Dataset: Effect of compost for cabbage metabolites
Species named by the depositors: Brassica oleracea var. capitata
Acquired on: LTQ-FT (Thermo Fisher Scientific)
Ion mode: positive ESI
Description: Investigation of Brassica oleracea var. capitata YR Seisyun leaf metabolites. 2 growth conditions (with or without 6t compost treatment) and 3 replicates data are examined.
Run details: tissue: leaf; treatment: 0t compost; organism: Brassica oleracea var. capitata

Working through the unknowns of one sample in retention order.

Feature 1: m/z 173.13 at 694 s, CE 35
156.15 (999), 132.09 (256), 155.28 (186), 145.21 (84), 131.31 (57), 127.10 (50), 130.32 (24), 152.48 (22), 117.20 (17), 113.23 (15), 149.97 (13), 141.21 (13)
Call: Best ion formula, uncertain: C8H17N2O2+. The call may need more than this one scan.

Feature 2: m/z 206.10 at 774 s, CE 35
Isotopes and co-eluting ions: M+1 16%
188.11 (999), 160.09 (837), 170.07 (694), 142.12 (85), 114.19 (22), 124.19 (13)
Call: Best ion formula, uncertain: C8H16NO5+. The call may need more than this one scan.

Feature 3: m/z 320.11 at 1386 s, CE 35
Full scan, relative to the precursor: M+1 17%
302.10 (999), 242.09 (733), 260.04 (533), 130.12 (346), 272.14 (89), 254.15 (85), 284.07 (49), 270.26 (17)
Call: Best ion formula, uncertain: C11H18N3O8+. The call may need more than this one scan.
Chance of each structure for C11H17N3O8 [M+H]+: 0.18 Tetrodotoxin, N=C1NC(O)C2C3OC4(O)OC(C(O)C2(N1)C4O)C3(O)CO | 0.04 NC1=NC(O)C2C3OC4(O)OC(C3O)C(O)C2(N1)C4(O)CO | 0.78 none of these

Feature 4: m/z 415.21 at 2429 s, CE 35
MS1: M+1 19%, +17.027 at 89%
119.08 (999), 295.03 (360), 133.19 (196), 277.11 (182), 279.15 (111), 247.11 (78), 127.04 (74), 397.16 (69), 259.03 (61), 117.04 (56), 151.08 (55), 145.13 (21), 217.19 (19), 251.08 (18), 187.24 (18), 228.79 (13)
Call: Best ion formula, uncertain: C24H31O6+. The call may need more than this one scan.

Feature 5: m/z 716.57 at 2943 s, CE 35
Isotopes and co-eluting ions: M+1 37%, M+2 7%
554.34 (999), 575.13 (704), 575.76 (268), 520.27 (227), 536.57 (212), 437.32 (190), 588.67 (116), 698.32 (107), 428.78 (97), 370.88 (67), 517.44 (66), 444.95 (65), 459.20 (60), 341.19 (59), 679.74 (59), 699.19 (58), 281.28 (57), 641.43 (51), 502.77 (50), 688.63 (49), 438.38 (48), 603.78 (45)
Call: Best ion formula, uncertain: C40H78NO9+. The call may need more than this one scan.
